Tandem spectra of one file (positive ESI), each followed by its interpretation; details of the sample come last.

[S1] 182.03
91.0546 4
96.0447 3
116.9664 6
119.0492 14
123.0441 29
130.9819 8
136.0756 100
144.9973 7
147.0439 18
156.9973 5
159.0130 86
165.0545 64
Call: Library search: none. No confident formula. Retention time: 39 s.

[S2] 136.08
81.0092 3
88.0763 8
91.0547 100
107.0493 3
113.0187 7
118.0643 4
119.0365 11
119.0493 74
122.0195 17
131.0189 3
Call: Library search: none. No confident formula. Small ions: 88.0763 C4H10NO+. Retention time: 39 s.

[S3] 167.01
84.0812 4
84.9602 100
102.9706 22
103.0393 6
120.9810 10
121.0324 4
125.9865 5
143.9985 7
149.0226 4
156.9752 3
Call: Probably not a sample metabolite as such: calcium adduct ion, CaC3H8N2O2Na+. (p = 0.86). Retention time: 38 s.

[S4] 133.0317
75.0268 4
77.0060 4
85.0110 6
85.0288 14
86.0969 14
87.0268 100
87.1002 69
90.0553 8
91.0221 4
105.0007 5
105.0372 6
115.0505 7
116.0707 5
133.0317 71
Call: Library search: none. No confident formula. Small ions: 85.0288 C4H5O2+. Retention time: 40 s.

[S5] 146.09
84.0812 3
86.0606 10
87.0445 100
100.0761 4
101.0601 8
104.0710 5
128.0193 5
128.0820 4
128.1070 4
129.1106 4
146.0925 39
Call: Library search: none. No confident formula. Retention time: 35 s.

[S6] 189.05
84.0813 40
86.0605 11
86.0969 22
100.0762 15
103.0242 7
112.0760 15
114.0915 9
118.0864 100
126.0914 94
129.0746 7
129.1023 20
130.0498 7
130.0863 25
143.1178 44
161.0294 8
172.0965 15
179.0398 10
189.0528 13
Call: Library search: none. No confident formula. Small ions: 130.0498 C5H8NO3+, 86.0605 C4H8NO+. Retention time: 35 s.

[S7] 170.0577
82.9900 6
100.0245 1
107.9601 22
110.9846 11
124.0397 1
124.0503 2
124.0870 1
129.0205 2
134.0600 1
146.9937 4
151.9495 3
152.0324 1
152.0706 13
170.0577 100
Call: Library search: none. No confident formula. Small ions: 124.0503 C5H6N3O+. Retention time: 37 s.

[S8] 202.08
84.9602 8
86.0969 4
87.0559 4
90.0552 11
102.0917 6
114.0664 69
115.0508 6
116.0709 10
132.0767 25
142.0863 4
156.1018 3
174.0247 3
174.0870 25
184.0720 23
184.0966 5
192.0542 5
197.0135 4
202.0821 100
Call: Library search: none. No confident formula. Small ions: 174.0870 C6H12N3O3+, 90.0552 C3H8NO2+, 87.0559 C3H7N2O+. Retention time: 37 s.

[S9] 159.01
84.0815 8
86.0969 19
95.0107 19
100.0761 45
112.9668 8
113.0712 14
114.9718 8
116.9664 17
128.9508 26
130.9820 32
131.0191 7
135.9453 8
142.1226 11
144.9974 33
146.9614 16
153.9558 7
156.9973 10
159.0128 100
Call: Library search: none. No confident formula. Retention time: 39 s.

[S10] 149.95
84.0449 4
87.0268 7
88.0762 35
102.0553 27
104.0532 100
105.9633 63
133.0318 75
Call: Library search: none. No confident formula. Retention time: 37 s.

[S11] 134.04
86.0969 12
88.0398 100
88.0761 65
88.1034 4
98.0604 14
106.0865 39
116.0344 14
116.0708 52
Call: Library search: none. No confident formula. Retention time: 35 s.

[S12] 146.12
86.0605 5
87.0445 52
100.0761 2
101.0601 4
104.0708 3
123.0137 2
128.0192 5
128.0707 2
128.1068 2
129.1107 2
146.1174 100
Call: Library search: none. No confident formula. Small ions: 87.0445 C4H7O2+, 86.0605 C4H8NO+. Retention time: 37 s.

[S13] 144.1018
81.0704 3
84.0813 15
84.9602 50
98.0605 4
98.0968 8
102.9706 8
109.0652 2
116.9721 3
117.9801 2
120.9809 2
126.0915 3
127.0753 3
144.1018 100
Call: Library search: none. No confident formula. Small ions: 127.0753 C7H11O2+, 126.0915 C7H12NO+, 98.0968 C6H12N+, 98.0605 C5H8NO+, 84.0813 C5H10N+, 81.0704 C6H9+. Commonly read as 84.0813 (lysine or pipecolate immonium), though other structures fit. Retention time: 38 s.

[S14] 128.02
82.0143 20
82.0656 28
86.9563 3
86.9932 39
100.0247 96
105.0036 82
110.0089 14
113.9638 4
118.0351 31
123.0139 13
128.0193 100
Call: Probably not a sample metabolite as such: magnesium adduct ion, MgC3H6NO3+. (p = 0.87). Retention time: 35 s.

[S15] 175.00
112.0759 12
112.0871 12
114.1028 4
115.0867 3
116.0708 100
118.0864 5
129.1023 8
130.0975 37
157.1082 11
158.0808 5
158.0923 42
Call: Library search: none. No confident formula. Retention time: 38 s.

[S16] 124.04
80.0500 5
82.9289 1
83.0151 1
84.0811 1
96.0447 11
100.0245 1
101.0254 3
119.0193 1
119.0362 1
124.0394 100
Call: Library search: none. No confident formula. Small ions: 96.0447 C5H6NO+, 80.0500 C5H6N+. Retention time: 34 s.

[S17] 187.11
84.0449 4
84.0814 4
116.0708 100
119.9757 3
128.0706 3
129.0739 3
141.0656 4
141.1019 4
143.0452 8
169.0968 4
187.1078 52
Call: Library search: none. No confident formula. Retention time: 36 s.

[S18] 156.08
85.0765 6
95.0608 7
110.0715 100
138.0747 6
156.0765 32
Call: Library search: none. No confident formula. Retention time: 39 s.

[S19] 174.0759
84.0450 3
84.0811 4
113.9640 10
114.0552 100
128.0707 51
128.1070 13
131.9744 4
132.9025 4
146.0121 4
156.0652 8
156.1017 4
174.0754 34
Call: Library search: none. No confident formula. Small ions: 128.0707 C6H10NO2+, 114.0552 C5H8NO2+. Retention time: 39 s.

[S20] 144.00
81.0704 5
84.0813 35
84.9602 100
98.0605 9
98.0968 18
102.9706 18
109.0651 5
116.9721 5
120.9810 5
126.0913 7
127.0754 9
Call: Reads as inorganic or metal-containing ion. A better scan would help confirm this. (p = 0.78). Retention time: 37 s.

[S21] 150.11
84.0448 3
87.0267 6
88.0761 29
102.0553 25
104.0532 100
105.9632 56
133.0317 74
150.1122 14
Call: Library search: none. No confident formula. Retention time: 37 s.

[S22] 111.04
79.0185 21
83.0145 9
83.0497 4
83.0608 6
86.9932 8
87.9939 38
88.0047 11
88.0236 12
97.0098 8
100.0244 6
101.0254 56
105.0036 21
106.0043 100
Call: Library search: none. No confident formula. Retention time: 36 s.

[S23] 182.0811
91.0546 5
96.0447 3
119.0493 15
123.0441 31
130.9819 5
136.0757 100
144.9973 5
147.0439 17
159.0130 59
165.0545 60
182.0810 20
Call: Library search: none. No confident formula. Small ions: 136.0757 C8H10NO+, 123.0441 C7H7O2+, 91.0546 C7H7+. Commonly read as 136.0757 (tyrosine immonium), though other structures fit. Retention time: 37 s.

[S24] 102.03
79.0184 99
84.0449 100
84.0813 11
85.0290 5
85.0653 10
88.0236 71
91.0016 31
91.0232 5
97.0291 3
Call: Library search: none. No confident formula. Small ions: 85.0290 C4H5O2+. Retention time: 36 s.

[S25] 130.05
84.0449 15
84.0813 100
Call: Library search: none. No confident formula. Small ions: 84.0449 C4H6NO+. Commonly read as 84.0449 (glutamate or glutamine fragment), though other structures fit. Retention time: 36 s.

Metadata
Species: Homo sapiens
Acquired on: Q Exactive
This injection: material: feces; method: Q Exactive
Dataset: AMG SeedGrant
Accession: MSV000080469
